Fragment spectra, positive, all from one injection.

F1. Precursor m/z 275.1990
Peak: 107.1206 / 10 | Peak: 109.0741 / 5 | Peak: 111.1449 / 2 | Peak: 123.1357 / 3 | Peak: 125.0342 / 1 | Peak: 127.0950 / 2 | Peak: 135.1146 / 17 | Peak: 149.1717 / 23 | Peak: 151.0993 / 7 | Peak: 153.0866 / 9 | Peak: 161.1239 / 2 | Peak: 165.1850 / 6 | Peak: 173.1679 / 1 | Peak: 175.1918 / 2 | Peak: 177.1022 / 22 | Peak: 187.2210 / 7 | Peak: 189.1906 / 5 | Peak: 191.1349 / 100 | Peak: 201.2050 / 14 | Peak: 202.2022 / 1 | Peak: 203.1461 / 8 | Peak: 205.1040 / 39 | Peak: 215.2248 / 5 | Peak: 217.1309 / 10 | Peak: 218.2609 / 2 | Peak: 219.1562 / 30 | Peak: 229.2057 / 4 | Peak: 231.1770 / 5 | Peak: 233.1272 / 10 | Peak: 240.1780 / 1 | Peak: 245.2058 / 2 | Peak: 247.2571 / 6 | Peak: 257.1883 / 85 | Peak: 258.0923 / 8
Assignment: Best ion formula, uncertain: C18H27O2+. Some main peaks are unassigned, so the spectrum may be mixed. tR 16.5 min.

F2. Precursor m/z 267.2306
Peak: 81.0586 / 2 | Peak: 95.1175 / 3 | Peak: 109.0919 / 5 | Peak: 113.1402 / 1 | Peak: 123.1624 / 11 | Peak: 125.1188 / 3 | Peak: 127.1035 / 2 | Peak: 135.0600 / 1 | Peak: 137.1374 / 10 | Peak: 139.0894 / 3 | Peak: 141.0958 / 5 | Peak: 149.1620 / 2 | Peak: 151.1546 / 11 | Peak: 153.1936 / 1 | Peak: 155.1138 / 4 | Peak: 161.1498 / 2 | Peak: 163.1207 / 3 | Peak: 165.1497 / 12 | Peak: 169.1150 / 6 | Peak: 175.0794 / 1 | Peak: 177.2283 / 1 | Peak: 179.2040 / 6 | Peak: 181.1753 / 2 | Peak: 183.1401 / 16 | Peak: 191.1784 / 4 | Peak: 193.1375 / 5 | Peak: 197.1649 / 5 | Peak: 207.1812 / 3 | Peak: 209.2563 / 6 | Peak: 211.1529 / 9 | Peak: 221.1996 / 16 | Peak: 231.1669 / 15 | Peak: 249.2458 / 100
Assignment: Ion formula C17H31O2+; adduct and structure open. A better scan would help confirm this. Some main peaks are unassigned, so the spectrum may be mixed. tR 16.5 min.

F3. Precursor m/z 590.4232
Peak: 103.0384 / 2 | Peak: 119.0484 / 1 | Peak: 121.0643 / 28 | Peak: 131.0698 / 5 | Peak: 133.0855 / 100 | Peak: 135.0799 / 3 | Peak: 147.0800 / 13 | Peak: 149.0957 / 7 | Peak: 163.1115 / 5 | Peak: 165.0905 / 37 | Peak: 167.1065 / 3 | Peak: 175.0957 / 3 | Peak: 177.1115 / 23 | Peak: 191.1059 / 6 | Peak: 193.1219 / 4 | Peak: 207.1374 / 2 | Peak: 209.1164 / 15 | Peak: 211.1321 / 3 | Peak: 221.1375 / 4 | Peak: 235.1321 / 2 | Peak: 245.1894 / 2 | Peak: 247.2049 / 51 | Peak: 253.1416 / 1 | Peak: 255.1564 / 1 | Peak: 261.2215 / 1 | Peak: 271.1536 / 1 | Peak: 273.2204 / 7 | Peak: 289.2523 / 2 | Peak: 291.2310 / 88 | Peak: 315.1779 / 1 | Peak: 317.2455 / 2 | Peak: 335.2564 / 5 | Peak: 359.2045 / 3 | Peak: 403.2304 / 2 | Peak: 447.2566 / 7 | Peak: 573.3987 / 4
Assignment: Tentatively CCCCCCCCCc1ccc(OCCOCCOCCOCCOCCOCCOCCOCCO)cc1 or a related isomer (C31H56O9, [M+NH4]+). (p = 0.52). tR 16.5 min.
Peak assignments: 121.0643 C8H9O+ | 131.0698 C6H11O3+ | 147.0800 C10H11O+ | 149.0957 C10H13O+ | 163.1115 C11H15O+ | 165.0905 C10H13O2+ | 191.1059 C12H15O2+ | 209.1164 C12H17O3+ | 247.2049 C17H27O+ | 273.2204 C19H29O+ | 291.2310 C19H31O2+ | 447.2566 C22H39O9+
Ranked candidates for C31H56O9 [M+NH4]+: CCCCCCCCCc1ccc(OCCOCCOCCOCCOCCOCCOCCOCCO)cc1 24% | CCCCCCC(C)(C)c1ccc(OCCOCCOCCOCCOCCOCCOCCOCCO)cc1 6% | CCC(C)CCC(CC)c1ccc(OCCOCCOCCOCCOCCOCCOCCOCCO)cc1 4% | CCCCC(CCCC)c1ccc(OCCOCCOCCOCCOCCOCCOCCOCCO)cc1 4% | CCCCCC(C)(CC)c1ccc(OCCOCCOCCOCCOCCOCCOCCOCCO)cc1 3% | not listed 59%

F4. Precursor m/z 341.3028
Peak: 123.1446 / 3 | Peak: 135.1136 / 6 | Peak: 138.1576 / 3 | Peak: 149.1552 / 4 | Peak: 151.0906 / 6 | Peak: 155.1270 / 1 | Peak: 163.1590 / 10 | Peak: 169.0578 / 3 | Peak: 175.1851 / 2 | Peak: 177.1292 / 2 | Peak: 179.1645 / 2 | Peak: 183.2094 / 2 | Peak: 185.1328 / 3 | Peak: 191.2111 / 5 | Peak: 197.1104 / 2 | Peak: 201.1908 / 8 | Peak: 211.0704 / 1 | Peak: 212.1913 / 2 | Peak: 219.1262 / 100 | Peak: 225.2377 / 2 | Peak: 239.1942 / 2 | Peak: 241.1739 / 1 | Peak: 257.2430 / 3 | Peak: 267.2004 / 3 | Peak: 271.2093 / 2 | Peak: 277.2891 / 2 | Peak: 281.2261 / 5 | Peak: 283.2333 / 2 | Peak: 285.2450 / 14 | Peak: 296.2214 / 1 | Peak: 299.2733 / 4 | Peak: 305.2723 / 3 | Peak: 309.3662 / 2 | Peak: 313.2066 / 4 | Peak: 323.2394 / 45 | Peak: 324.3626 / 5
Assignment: Best ion formula, uncertain: C21H41O3+. Another ion of the same compound would help confirm this. Some main peaks are unassigned, so the spectrum may be mixed. tR 16.6 min.

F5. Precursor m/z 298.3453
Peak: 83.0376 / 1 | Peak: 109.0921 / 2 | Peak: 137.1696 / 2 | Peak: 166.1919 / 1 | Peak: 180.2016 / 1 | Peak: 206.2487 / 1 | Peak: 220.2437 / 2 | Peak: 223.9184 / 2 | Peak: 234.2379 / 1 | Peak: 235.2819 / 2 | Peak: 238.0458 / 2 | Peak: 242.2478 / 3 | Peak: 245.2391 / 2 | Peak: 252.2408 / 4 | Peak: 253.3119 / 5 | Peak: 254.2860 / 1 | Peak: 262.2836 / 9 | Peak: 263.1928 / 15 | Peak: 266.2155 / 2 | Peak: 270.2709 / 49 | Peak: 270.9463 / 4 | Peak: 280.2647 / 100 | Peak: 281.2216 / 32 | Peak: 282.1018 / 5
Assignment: Best ion formula, uncertain: C20H44N+. Some main peaks are unassigned, so the spectrum may be mixed. tR 16.7 min.

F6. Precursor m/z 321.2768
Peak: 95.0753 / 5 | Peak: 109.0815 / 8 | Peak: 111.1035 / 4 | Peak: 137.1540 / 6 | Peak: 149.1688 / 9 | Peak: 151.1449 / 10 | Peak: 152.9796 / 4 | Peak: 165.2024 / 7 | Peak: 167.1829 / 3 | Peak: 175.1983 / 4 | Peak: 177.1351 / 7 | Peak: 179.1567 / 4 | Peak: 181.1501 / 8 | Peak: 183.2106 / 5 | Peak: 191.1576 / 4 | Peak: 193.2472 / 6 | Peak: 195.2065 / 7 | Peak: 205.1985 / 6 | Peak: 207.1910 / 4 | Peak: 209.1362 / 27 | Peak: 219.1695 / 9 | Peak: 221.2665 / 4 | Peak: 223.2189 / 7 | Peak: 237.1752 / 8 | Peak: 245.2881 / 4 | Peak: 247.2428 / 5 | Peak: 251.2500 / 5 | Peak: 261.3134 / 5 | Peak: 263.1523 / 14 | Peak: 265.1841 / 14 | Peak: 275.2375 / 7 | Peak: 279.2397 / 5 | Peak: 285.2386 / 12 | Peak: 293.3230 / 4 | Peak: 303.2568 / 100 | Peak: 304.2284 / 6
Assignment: Best ion formula, uncertain: C21H37O2+. A better scan would help confirm this. Some main peaks are unassigned, so the spectrum may be mixed. tR 16.8 min.

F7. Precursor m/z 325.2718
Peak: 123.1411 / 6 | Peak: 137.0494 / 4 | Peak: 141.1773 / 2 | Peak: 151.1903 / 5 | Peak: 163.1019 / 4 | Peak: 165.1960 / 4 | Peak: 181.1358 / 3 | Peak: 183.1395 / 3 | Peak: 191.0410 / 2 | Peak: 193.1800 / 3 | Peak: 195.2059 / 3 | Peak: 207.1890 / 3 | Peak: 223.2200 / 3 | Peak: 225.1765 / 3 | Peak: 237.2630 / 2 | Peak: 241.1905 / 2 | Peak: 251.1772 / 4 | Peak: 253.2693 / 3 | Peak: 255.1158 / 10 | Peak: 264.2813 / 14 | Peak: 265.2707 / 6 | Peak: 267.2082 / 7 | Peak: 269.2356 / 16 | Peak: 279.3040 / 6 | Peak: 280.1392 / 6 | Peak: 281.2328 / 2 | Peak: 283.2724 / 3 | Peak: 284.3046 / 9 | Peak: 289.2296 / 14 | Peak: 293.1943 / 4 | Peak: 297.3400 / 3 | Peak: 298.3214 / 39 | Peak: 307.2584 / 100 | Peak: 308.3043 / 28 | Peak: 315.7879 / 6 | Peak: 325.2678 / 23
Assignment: Best ion formula, uncertain: C20H37O3+. Another ion of the same compound would help confirm this. tR 16.8 min.

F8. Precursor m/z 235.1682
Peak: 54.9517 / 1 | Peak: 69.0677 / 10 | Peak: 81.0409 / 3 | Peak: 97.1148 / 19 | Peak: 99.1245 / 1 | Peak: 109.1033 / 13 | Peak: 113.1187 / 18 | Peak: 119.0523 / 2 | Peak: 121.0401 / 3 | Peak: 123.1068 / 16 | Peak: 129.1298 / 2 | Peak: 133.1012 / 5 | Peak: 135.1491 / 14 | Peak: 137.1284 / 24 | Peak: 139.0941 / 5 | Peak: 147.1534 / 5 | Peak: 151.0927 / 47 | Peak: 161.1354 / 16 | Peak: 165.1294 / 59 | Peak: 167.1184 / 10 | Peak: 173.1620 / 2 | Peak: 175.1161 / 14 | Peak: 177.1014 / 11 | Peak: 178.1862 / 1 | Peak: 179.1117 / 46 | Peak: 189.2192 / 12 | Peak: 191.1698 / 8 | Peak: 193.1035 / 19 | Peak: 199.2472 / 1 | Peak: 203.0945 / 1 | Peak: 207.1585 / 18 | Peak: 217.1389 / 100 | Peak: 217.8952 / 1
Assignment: Ion formula C15H23O2+; adduct and structure open. A better scan would help confirm this. Some main peaks are unassigned, so the spectrum may be mixed. tR 16.8 min.

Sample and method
Sample origin: Homo sapiens
Instrument: LTQ Orbitrap Velos
Preparation in this study: MPLEx chloroform/methanol extraction, lipid (organic) phase analysed by LC-MS/MS on LTQ Orbitrap Velos, HSS T3 column, positive mode.
Treatment: mock infection
Time: 48 h
Material: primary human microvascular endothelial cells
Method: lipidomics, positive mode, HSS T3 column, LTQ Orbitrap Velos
Extract: MPLEx chloroform phase (lipids)
Data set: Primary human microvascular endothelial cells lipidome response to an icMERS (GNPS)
